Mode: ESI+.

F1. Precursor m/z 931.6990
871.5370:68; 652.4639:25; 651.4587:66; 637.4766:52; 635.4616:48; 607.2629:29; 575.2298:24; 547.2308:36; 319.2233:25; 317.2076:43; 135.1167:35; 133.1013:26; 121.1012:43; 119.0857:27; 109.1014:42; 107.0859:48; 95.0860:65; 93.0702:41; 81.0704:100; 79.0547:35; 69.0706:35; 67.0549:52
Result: Small ions: 119.0857 C9H11+, 109.1014 C8H13+, 107.0859 C8H11+, 95.0860 C7H11+, 93.0702 C7H9+, 81.0704 C6H9+, 79.0547 C6H7+. Elutes at 607 s.

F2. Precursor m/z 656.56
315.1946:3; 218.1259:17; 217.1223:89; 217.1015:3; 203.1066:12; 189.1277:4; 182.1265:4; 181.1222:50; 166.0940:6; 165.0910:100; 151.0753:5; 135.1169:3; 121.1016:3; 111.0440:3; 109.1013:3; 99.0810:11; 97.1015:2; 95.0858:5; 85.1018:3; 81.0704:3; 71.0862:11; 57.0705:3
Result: Small ions: 99.0810 C6H11O+. Elutes at 608 s.

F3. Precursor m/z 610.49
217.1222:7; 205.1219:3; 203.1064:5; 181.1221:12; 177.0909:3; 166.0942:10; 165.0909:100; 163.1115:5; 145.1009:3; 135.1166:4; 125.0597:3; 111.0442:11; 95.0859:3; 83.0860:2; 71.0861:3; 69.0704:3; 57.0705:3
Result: Small ions: 163.1115 C11H15O+, 111.0442 C6H7O2+. Elutes at 608 s.

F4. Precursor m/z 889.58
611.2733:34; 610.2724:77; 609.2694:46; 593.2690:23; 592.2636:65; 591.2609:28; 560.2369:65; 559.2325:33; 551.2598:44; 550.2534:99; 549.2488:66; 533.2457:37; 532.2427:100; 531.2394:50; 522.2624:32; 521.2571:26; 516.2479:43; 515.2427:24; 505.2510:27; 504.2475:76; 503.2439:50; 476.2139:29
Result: Not annotated. Elutes at 608 s.

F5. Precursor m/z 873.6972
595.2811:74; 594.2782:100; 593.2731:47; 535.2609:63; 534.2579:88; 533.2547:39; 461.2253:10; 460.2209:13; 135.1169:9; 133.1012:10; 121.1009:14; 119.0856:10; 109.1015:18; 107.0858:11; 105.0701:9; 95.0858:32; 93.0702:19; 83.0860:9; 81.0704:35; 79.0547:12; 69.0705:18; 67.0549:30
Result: Small ions: 119.0856 C9H11+, 109.1015 C8H13+, 107.0858 C8H11+, 105.0701 C8H9+, 95.0858 C7H11+, 93.0702 C7H9+, 83.0860 C6H11+, 81.0704 C6H9+, 79.0547 C6H7+. Elutes at 611 s.

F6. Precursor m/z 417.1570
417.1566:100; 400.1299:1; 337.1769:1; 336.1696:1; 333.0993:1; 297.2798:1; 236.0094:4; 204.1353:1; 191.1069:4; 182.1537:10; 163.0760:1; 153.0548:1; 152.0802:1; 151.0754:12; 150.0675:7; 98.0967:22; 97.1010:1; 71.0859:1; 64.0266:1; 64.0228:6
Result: Small ions: 98.0967 C6H12N+. Elutes at 613 s.

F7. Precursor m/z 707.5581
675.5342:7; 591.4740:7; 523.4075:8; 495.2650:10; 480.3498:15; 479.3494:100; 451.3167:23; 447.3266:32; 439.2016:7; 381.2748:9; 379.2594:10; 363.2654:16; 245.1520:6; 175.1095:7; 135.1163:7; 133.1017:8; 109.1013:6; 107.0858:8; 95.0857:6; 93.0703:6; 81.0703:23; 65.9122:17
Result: Small ions: 109.1013 C8H13+, 107.0858 C8H11+, 95.0857 C7H11+, 93.0703 C7H9+, 81.0703 C6H9+. Elutes at 613 s.

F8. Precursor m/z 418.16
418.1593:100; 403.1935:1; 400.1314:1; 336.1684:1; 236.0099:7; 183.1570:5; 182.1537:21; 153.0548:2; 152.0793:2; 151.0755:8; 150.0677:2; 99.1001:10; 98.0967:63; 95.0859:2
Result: Tentatively CC(C)CC(=O)N1CCCC(COc2cccc3c2C(N)=NS(=O)(=O)N3)C1 (C18H26N4O4S, [M+Na]+). The selected precursor is its M+1 isotope peak. Confidence 0.60. Elutes at 614 s.

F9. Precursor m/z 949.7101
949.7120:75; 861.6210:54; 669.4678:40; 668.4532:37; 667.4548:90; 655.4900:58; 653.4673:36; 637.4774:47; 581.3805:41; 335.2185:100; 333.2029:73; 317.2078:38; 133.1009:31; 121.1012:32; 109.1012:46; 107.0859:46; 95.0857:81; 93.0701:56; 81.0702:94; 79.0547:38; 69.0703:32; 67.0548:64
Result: Small ions: 109.1012 C8H13+, 107.0859 C8H11+, 95.0857 C7H11+, 93.0701 C7H9+, 81.0702 C6H9+, 79.0547 C6H7+, 69.0703 C5H9+, 67.0548 C5H7+. Elutes at 615 s.

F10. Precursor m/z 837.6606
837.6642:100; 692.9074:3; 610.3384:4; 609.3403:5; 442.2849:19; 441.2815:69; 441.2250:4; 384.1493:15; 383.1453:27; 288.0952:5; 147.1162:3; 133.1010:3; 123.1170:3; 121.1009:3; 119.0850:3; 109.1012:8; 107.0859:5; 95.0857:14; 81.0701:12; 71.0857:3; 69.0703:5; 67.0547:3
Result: Small ions: 109.1012 C8H13+, 107.0859 C8H11+, 95.0857 C7H11+, 81.0701 C6H9+, 69.0703 C5H9+. Elutes at 615 s.

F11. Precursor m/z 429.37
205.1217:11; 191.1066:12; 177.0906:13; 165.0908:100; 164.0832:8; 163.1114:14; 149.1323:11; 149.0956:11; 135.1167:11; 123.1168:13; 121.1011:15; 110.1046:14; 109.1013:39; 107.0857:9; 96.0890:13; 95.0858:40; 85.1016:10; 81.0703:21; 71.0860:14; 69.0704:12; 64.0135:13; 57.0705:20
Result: Small ions: 149.1323 C11H17+, 123.1168 C9H15+, 109.1013 C8H13+, 107.0857 C8H11+, 95.0858 C7H11+, 85.1016 C6H13+, 81.0703 C6H9+, 71.0860 C5H11+, 69.0704 C5H9+. Elutes at 616 s.

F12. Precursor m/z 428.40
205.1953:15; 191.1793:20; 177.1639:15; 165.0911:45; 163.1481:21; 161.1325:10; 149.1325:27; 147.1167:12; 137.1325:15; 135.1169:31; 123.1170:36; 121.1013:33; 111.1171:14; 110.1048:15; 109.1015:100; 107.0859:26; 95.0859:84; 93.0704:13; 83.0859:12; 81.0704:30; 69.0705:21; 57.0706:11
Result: Small ions: 163.1481 C12H19+, 161.1325 C12H17+, 149.1325 C11H17+, 147.1167 C11H15+, 137.1325 C10H17+, 123.1170 C9H15+, 111.1171 C8H15+, 109.1015 C8H13+, 107.0859 C8H11+, 95.0859 C7H11+, 93.0704 C7H9+, 83.0859 C6H11+, 81.0704 C6H9+, 69.0705 C5H9+. Elutes at 616 s.

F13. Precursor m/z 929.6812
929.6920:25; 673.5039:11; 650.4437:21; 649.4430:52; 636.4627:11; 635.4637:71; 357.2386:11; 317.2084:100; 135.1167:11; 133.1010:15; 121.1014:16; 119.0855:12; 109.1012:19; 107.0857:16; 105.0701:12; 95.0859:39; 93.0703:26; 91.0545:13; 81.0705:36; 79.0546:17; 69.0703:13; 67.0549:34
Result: Small ions: 119.0855 C9H11+, 109.1012 C8H13+, 107.0857 C8H11+, 105.0701 C8H9+, 95.0859 C7H11+, 93.0703 C7H9+, 91.0545 C7H7+, 81.0705 C6H9+, 79.0546 C6H7+, 69.0703 C5H9+. Elutes at 618 s.

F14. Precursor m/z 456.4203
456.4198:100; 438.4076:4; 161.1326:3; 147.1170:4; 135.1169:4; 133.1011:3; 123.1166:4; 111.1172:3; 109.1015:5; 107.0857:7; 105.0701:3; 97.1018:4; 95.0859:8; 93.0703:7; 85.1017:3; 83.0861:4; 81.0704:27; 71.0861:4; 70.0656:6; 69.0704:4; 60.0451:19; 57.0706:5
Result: Small ions: 161.1326 C12H17+, 147.1170 C11H15+, 123.1166 C9H15+, 111.1172 C8H15+, 109.1015 C8H13+, 107.0857 C8H11+, 105.0701 C8H9+, 97.1018 C7H13+, 95.0859 C7H11+, 93.0703 C7H9+, 85.1017 C6H13+, 83.0861 C6H11+, 81.0704 C6H9+, 71.0861 C5H11+, 70.0656 C4H8N+, 69.0704 C5H9+. Elutes at 618 s.

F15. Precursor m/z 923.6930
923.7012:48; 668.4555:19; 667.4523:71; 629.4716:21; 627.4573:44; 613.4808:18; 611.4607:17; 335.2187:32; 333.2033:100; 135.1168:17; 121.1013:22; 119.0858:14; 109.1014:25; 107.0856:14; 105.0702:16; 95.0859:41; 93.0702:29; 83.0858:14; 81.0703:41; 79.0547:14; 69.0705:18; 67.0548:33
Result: Small ions: 119.0858 C9H11+, 109.1014 C8H13+, 107.0856 C8H11+, 105.0702 C8H9+, 95.0859 C7H11+, 93.0702 C7H9+, 83.0858 C6H11+, 81.0703 C6H9+, 79.0547 C6H7+, 67.0548 C5H7+. Elutes at 619 s.

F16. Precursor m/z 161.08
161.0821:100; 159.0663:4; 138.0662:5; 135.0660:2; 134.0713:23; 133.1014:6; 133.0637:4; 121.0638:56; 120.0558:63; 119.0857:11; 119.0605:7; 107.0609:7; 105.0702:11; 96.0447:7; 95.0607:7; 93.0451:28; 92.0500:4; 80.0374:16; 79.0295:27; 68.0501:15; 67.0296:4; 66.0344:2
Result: Small ions: 159.0663 C8H7N4+, 107.0609 C6H7N2+, 96.0447 C5H6NO+, 95.0607 C5H7N2+, 93.0451 C5H5N2+, 92.0500 C6H6N+, 79.0295 C4H3N2+, 67.0296 C3H3N2+. Elutes at 620 s.

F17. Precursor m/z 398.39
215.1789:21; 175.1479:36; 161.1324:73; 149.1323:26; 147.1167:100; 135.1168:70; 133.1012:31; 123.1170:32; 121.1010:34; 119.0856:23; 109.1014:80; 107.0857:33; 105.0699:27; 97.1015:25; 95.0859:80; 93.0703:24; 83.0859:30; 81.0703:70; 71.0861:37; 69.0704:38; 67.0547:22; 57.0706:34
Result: Small ions: 161.1324 C12H17+, 149.1323 C11H17+, 147.1167 C11H15+, 123.1170 C9H15+, 119.0856 C9H11+, 109.1014 C8H13+, 107.0857 C8H11+, 105.0699 C8H9+, 97.1015 C7H13+, 95.0859 C7H11+, 93.0703 C7H9+, 83.0859 C6H11+, 81.0703 C6H9+, 71.0861 C5H11+, 69.0704 C5H9+, 67.0547 C5H7+. Elutes at 621 s.

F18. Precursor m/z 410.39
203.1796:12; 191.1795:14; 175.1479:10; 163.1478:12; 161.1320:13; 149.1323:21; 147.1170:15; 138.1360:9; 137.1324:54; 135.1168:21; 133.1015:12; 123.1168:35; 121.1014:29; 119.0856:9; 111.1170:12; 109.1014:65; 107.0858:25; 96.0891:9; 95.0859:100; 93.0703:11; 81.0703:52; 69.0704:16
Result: Small ions: 149.1323 C11H17+, 147.1170 C11H15+, 137.1324 C10H17+, 123.1168 C9H15+, 119.0856 C9H11+, 111.1170 C8H15+, 109.1014 C8H13+, 107.0858 C8H11+, 95.0859 C7H11+, 93.0703 C7H9+, 81.0703 C6H9+, 69.0704 C5H9+. Elutes at 622 s.

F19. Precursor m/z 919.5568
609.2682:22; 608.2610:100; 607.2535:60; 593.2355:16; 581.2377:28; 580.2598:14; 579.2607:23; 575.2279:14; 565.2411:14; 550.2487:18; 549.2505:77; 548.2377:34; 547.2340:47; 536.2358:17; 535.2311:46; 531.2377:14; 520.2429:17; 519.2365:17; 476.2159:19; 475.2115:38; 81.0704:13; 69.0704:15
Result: Small ions: 81.0704 C6H9+, 69.0704 C5H9+. Elutes at 624 s.

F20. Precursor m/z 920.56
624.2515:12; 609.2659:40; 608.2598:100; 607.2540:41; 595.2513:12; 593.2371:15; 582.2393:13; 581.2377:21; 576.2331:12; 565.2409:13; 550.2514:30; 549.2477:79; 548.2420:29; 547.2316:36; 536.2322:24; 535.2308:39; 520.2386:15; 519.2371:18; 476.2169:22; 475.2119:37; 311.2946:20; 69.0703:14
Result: C55H75N4O8+; most likely C55H74N4O8 as [M+H]+. No structure assigned. The selected precursor is its M+1 isotope peak. Confidence 0.75. Elutes at 625 s.

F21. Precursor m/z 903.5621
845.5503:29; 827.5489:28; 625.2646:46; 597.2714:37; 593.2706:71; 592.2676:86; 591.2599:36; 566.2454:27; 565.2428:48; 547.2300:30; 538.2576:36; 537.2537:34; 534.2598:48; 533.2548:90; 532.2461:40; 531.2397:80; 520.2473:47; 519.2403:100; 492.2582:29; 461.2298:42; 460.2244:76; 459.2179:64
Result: Unknown. Elutes at 625 s.

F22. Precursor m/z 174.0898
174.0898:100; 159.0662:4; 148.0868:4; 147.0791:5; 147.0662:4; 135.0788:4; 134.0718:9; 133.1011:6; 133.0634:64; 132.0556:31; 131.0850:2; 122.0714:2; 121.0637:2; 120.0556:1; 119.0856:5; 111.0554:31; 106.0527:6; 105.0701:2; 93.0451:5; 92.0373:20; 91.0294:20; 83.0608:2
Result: Small ions: 159.0662 C8H7N4+, 147.0662 C7H7N4+, 134.0718 C7H8N3+, 132.0556 C7H6N3+, 119.0856 C9H11+. Elutes at 630 s.

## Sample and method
Species: Euphorbiaceae
Acquired on: Q-Exactive Plus
Preparation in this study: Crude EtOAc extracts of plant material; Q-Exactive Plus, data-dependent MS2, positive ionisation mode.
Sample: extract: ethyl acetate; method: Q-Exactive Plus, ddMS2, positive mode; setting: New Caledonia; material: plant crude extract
Title: New Caledonian Euphorbiaceae part1
Tags: euphorbiaceae, new-caledonia
